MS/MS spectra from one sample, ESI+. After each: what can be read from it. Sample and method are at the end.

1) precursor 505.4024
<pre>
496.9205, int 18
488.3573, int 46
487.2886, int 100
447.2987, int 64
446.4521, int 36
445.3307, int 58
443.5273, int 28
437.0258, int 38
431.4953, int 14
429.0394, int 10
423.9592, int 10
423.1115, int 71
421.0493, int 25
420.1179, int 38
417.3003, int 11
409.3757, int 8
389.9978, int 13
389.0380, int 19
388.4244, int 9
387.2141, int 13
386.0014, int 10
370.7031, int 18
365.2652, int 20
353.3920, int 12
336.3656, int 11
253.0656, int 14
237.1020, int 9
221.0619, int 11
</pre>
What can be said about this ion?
Ion formula probably C30H53N2O4+. A better scan would help confirm this. Much of the strong signal is not assigned to this ion. Eluted at 1851 s.

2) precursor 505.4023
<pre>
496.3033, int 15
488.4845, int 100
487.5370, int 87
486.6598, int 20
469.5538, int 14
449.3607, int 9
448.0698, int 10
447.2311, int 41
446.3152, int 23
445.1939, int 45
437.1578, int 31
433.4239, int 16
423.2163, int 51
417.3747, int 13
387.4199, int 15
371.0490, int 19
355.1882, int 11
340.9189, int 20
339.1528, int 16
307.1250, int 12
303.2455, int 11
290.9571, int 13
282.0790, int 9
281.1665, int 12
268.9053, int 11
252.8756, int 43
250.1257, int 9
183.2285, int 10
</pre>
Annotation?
Ion formula probably C30H53N2O4+. A better scan would help confirm this. Much of the strong signal is not assigned to this ion. Eluted at 1805 s.

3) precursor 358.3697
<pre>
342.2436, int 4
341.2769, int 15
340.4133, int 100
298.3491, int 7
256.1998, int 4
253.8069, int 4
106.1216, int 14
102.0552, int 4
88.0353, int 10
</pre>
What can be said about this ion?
The ion is C22H48NO2+. A better scan would help confirm this. Eluted at 1807 s.

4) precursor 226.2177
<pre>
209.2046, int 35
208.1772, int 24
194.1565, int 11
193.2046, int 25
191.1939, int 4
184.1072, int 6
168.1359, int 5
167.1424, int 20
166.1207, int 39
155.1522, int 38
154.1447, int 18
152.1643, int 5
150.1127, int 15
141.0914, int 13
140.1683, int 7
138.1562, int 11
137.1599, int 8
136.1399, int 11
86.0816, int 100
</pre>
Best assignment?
Ion formula probably C14H28NO+. A better scan would help confirm this. Much of the strong signal is not assigned to this ion. Eluted at 1818 s.

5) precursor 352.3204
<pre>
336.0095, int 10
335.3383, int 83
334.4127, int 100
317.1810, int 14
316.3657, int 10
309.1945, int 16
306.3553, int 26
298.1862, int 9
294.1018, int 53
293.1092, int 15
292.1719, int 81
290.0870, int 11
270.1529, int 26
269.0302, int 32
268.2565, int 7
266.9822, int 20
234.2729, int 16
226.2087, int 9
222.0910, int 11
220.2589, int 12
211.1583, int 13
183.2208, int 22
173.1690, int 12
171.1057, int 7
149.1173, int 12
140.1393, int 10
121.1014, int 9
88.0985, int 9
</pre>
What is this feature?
Ion formula probably C20H43NNaO2+. Another ion of the same compound would help confirm this. Much of the strong signal is not assigned to this ion. Eluted at 1841 s.

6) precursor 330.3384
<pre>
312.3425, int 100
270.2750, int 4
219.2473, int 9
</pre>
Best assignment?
The ion is C20H44NO2+. A better scan would help confirm this. Much of the strong signal is not assigned to this ion. Eluted at 1806 s.

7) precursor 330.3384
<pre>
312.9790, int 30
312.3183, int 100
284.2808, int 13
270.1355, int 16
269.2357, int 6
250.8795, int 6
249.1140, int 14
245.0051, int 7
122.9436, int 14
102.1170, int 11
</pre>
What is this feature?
The ion is C20H44NO2+. Much of the strong signal is not assigned to this ion. Eluted at 1853 s.

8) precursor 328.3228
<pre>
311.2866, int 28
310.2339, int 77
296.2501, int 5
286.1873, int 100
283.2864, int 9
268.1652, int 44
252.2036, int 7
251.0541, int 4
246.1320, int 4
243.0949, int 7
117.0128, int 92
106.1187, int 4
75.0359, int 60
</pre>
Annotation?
Ion formula probably C20H42NO2+. Much of the strong signal is not assigned to this ion. Eluted at 1851 s.

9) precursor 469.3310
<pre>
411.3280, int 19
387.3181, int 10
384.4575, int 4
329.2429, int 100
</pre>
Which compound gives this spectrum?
Ion formula probably C28H46NaO4+. A better scan would help confirm this. Eluted at 1848 s.

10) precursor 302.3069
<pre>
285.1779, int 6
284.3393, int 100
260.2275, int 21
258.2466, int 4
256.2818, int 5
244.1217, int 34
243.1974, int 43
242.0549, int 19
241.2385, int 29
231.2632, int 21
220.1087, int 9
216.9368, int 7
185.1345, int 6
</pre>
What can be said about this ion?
The ion is C18H40NO2+. Much of the strong signal is not assigned to this ion. Eluted at 1819 s.

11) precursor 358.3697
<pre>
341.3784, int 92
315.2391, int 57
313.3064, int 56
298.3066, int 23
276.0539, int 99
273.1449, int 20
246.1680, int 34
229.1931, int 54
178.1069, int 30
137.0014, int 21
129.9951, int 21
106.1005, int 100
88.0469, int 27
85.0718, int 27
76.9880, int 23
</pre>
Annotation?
Ion formula probably C22H48NO2+. Eluted at 1853 s.

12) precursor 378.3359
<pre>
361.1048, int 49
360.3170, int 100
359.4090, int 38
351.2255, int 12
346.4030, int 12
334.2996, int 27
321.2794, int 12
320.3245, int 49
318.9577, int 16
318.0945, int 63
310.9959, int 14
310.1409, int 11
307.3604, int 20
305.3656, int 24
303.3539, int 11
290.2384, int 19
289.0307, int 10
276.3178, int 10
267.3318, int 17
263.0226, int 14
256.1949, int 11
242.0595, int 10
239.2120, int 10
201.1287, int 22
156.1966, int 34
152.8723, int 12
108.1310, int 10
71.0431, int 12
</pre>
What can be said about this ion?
The ion is C22H45NNaO2+. Another ion of the same compound would help confirm this. Much of the strong signal is not assigned to this ion. Eluted at 1820 s.

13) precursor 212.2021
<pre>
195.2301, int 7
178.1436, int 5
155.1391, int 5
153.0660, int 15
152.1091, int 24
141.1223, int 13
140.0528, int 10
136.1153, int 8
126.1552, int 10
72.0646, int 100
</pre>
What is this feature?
Ion formula probably C13H26NO+. Much of the strong signal is not assigned to this ion. Eluted at 1808 s.

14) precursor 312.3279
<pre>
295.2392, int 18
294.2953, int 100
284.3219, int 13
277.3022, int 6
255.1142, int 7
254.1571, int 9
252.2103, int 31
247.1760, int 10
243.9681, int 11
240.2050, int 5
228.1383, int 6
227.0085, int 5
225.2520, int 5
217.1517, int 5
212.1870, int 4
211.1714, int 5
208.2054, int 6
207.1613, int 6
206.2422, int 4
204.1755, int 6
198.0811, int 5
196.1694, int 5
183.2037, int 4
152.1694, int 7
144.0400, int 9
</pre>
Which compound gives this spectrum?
Ion formula probably C20H42NO+. A better scan would help confirm this. Much of the strong signal is not assigned to this ion. Eluted at 1856 s.

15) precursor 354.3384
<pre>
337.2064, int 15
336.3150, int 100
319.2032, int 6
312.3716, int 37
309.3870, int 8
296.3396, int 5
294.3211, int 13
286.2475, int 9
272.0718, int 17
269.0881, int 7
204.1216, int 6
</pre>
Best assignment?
Ion formula probably C22H44NO2+. Much of the strong signal is not assigned to this ion. Eluted at 1848 s.

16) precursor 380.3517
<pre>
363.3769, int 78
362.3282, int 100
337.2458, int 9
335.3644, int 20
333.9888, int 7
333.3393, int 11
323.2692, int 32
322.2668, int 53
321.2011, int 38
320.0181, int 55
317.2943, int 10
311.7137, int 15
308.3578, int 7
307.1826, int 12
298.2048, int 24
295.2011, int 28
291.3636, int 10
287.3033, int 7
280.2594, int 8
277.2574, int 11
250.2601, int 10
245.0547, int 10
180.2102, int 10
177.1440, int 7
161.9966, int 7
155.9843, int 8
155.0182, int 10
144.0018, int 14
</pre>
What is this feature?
Ion formula probably C22H47NNaO2+. Another ion of the same compound would help confirm this. Much of the strong signal is not assigned to this ion. Eluted at 1841 s.

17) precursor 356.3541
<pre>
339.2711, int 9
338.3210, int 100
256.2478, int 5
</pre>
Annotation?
The ion is C22H46NO2+. Eluted at 1834 s.

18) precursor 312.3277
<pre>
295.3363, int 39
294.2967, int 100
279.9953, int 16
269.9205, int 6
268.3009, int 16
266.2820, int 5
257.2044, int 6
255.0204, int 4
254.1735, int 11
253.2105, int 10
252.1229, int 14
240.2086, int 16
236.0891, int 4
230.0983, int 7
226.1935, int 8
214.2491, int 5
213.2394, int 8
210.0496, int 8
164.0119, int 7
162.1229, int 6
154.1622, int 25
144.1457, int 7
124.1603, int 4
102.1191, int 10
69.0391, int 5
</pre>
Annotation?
Ion formula probably C20H42NO+. Much of the strong signal is not assigned to this ion. Eluted at 1828 s.

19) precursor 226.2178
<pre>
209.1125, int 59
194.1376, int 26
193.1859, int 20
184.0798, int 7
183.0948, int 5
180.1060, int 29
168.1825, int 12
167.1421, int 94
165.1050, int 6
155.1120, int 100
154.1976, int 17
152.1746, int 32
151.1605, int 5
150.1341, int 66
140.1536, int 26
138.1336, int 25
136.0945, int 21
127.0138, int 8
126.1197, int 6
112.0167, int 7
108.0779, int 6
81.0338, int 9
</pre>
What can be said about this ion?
Ion formula probably C14H28NO+. A better scan would help confirm this. Much of the strong signal is not assigned to this ion. Eluted at 1874 s.

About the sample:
Organism: Homo sapiens
Mass spectrometer: LTQ Orbitrap Velos
Sample: treatment: viral protein NSP9 plasmid; time: 48 h; material: cells; strain: HEK293T
Dataset: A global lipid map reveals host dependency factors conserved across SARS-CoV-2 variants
